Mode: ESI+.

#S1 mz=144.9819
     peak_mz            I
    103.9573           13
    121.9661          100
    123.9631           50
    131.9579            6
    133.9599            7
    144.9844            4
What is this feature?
Reads as inorganic or metal-containing ion. Confidence 0.80. Retention time: 632 s.

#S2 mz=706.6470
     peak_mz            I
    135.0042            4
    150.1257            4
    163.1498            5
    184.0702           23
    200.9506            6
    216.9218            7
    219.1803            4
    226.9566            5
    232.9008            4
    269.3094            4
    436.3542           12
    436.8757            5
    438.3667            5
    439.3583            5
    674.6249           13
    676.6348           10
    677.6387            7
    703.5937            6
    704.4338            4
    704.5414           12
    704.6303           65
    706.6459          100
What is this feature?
Mass differences fit CH2O to 676.6348, CH4O to 674.6249. Formula: undetermined. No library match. Retention time: 525 s.

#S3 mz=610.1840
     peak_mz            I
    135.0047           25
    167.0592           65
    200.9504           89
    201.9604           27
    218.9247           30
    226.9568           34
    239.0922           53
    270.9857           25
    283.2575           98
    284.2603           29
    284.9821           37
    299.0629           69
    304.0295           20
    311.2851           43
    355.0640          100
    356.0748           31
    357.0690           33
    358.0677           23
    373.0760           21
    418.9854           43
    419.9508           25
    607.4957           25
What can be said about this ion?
Reads as siloxane background ion. A better scan would help confirm this. Confidence 0.93. Retention time: 591 s.

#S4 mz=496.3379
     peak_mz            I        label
    100.9675            5
    104.1025           17
    124.9940            7
    139.0127            6
    146.0401            6
    184.0716          100 C5H15NO4P+
    185.0789            8   C9H13O4+
    192.0616            5
    223.1154            5
    226.9510            5
    229.8808            5
    264.2824            5
    265.2686            6
    301.1330            7
    355.3190           21  C22H43O3+
    356.3291            5
    417.2109            5
What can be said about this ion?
Composition C24H51NO7P+; not identified further. Class: Glycerophospholipids. A better scan would help confirm this. Confidence 0.98. Retention time: 401 s.

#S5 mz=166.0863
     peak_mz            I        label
     95.0514           10
    103.0530           44 C8H7+ (loss of CH5NO2)
    103.0893            7
    104.0455           10
    116.9598            6
    120.0799          100 C8H10N+ (loss of CH2O2)
    121.0865            6
    138.0224            6
    138.0566            5
    139.1263            9
    150.0502            5
    155.0319            5
Best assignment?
Ion C9H12NO2+, likely [M+H]+ of C9H11NO2; structure open. A better scan would help confirm this. Confidence 0.86. Retention time: 27 s.
Chance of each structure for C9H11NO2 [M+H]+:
- Phenylalanine, NC(Cc1ccccc1)C(=O)O: 0.20
- not listed: 0.80

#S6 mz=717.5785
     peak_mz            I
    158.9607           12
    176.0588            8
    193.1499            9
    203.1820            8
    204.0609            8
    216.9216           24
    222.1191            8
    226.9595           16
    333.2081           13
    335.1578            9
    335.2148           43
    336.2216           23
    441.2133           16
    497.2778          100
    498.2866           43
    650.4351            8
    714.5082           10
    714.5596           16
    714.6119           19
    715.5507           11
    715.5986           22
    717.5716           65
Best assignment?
Tentative composition C44H78NO6+. What was isolated is the M+1 isotope of that ion. Retention time: 559 s.

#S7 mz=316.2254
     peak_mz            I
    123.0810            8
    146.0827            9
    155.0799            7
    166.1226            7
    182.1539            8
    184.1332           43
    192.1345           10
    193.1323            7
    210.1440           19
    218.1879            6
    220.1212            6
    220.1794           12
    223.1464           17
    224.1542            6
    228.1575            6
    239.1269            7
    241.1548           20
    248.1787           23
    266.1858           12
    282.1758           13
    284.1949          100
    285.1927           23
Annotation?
Tentative composition C20H30NO2+. Much of the strong signal is not assigned to this ion. Retention time: 194 s.

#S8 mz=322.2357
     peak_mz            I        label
    123.0699            3
    136.0702            4
    137.0796            3
    179.1270            4
    192.1311            2
    220.1727            3
    262.2144           13 C17H28NO+ (loss of C2H4O2)
    290.2095           58 C18H28NO2+ (loss of CH4O)
    291.2120            8
    322.2381          100 C19H32NO3+ precursor
Identity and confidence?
Tentative composition C19H32NO3+. A better scan would help confirm this. Confidence 0.74. Retention time: 273 s.

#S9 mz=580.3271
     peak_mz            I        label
    148.0050          100
    150.0036            5   C3H4NO6+
    184.0698            7
    213.1591            5
    268.1703            4
    272.0912           10
    298.1188            4
    400.2930            4
    401.2881            8
    404.1567            6
    419.2872            6
    526.2186            4
    526.2938           49
    527.2903           20
    538.2405           13
    539.2604            4
    544.3065           17
    545.2919            6
    545.3182            7
    556.2427            6
    557.2612            4
Identity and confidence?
Tentative composition C29H51NNaO7S+. Confidence 0.87. Retention time: 293 s.

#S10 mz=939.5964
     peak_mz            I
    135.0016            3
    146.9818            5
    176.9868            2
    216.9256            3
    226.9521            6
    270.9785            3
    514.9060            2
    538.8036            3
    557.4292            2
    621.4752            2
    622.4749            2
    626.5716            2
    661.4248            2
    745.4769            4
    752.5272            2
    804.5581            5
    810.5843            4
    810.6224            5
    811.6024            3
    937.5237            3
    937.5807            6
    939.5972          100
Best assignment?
Tentative composition C49H89NaO13P+. A better scan would help confirm this. Retention time: 522 s.

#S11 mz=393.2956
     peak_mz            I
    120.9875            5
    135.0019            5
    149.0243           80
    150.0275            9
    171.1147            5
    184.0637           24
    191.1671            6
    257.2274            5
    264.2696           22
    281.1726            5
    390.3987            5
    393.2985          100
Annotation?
Tentative composition C22H42NaO4+. A better scan would help confirm this. Retention time: 495 s.

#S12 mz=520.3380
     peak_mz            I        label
    104.1058           15   C5H14NO+
    124.9971            5
    146.9806           10
    184.0734          100 C5H15NO4P+
    313.2659            6
    520.3381            6 C26H51NO7P+ precursor
Identity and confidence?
Ion C26H51NO7P+, likely [M+H]+ of C26H50NO7P; structure open. Class: Glycerophospholipids. Confidence 0.95. Retention time: 352 s.

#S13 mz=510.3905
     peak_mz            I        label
    104.1059           96   C5H14NO+
    125.0010           11   C2H6O4P+
    184.0724          100 C5H15NO4P+
    185.0660            5
    185.0806            7
    339.2962            8
    507.3380            5
    510.3965           18 C26H57NO6P+ precursor
What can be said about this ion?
Probably LPC O-18:0, C26H56NO6P, as [M+H]+. Confidence 0.74. Retention time: 397 s.

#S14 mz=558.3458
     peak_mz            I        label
    107.0863            9     C8H11+
    126.0216           58  C2H8NO3S+
    145.1019           10    C11H13+
    157.0995            8    C12H13+
    159.1176           10    C12H15+
    187.1438            8
    199.1460           11    C15H19+
    211.1487           10    C16H19+
    213.1640           44    C16H21+
    227.1825            9   C14H27S+
    241.1939           26    C18H25+
    250.1099          100 C10H20NO4S+
    253.1962           31
    254.2009           26
    255.2091           66    C19H27+
    256.2134           12
    264.1246           14
    281.2280            9
    379.2994           54
    380.3019           17
    504.3134           82 C29H46NO4S+ (loss of 3 H2O)
    505.3188           30
What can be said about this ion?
Tentatively CC(CCCC(C)C1CCC2C3C(O)CC4CC(O)CCC4(C)C3CC(O)C12C)C(=O)NCCS(=O)(=O)O or a related isomer (C29H51NO7S, [M+H]+). Class: Steroids and steroid derivatives. Confidence 0.52. Retention time: 292 s.
Chance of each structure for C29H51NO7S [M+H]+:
- CC(CCCC(C)C1CCC2C3C(O)CC4CC(O)CCC4(C)C3CC(O)C12C)C(=O)NCCS(=O)(=O)O: 0.27
- CC(CCCC(C)C1C(O)CC2C3C(O)CC4CC(O)CCC4(C)C3CCC21C)C(=O)NCCS(=O)(=O)O (in silico): 0.06
- CC(CCCC(C)C1CCC2C3C(O)CC4CC(O)CC(O)C4(C)C3CCC12C)C(=O)NCCS(=O)(=O)O: 0.05
- not listed: 0.62

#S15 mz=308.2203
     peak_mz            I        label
    179.1322           11
    192.1353            4
    206.1543            3  C13H20NO+
    262.2135            8
    290.2100           73 C18H28NO2+ (loss of H2O)
    291.2119           13
    292.2150            3
    308.2201          100 C18H30NO3+ precursor
Which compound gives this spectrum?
Ion C18H30NO3+, likely [M+H]+ of C18H29NO3; structure open. A better scan would help confirm this. Confidence 0.93. Retention time: 240 s.

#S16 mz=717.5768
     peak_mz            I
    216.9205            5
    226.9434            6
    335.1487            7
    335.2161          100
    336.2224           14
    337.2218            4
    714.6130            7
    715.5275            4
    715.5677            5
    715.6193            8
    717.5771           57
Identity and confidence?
Tentative composition C44H78NO6+. What was isolated is the M+1 isotope of that ion. Retention time: 568 s.

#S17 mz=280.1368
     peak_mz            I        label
     97.0241            5
    112.0425            6
    114.0891            7
    118.0853            7  C5H12NO2+
    127.0372            5
    143.0307            6
    143.0588            6
    149.0207           21
    150.0896            9   C9H12NO+
    154.0840            6
    161.0469            7
    161.0683           19
    168.1028            5  C9H14NO2+
    180.0896           12
    196.0981           16 C10H14NO3+ (loss of CH8O4)
    198.1102           61
    216.1215          100 C10H18NO4+ (loss of CH2O2 + H2O)
    217.1233           17
    221.0121            6
    234.1277            6
    244.1122           31
    262.1288           24 C11H20NO6+ (loss of H2O)
What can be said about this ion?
Ion C11H22NO7+, likely [M+H]+ of C11H21NO7; structure open. A better scan would help confirm this. Confidence 0.74. Retention time: 21 s.
Chance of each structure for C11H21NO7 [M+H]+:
- CC(C)C(NCC(=O)C(O)C(O)C(O)CO)C(=O)O: 0.30
- N-(1-Deoxy-1-fructosyl)valine, CC(C)C(NCC1(O)OC(CO)C(O)C1O)C(=O)O: 0.09
- N-(1-deoxy-fructopyranos-1-yl)-valine betaine, CC(C)C(NCC1(O)OCC(O)C(O)C1O)C(=O)O: 0.07
- not listed: 0.54

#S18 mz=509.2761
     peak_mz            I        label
    116.0719            4
    184.0613           13
    241.0610            5
    256.2409            5
    416.2585            5
    453.2176           15 C25H35NaO4P+ (loss of C4H8)
    454.2372            5
    507.3711            7
    509.2791          100 C29H43NaO4P+ precursor
What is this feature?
[M+Na]+ of C29H43O4P; best candidate, uncertain: CC(C)(C)c1cc2c(c(C(C)(C)C)c1)OP(=O)(O)Oc1c(cc(C(C)(C)C)cc1C(C)(C)C)C2. Another ion of the same compound would help confirm this. Confidence 0.53. Retention time: 423 s.

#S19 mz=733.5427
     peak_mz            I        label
    184.0732           17 C5H15NO4P+
    185.0736            1
    200.9513            2
    216.9185            1
    393.2980            3
    394.2847            1
    664.4644            1
    733.5439          100 C39H78N2O8P+ precursor
Which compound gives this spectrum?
Tentative composition C39H78N2O8P+. Retention time: 502 s.

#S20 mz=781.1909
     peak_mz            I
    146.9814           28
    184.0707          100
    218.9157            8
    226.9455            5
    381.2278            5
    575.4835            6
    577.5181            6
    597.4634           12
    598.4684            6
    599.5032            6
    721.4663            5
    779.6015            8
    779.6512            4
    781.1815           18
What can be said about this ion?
Reads as siloxane background ion. A better scan would help confirm this. Confidence 0.93. Retention time: 543 s.

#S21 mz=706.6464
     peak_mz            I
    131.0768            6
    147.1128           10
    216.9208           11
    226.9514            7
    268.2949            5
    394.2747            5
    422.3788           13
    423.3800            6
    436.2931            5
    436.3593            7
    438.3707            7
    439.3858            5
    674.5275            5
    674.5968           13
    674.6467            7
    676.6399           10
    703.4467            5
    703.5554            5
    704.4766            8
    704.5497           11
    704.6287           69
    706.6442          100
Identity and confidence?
Tentative composition C48H84NO2+. Retention time: 558 s.

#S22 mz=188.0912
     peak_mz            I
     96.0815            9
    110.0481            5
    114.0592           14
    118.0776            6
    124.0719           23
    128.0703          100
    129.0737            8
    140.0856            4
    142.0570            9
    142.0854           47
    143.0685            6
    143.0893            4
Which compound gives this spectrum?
Mass differences fit CH2O2 to 142.0854, C2H4O2 to 128.0703. Formula candidates: C8H14NO4+, score 0.89. If right, neutral C8H13NO4, [M+H]+. Under C8H14NO4+: fragments: 142.0854 C7H12NO2+, 128.0703 C6H10NO2+, 96.0815 C6H10N+. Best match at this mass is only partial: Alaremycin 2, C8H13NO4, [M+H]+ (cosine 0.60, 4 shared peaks). Retention time: 18 s.

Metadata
Source given for the study: animalia
Acquired on: maXis
Preparation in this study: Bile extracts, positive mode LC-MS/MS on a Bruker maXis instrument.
Material: bile
Method: positive mode LC-MS/MS, maXis
Title: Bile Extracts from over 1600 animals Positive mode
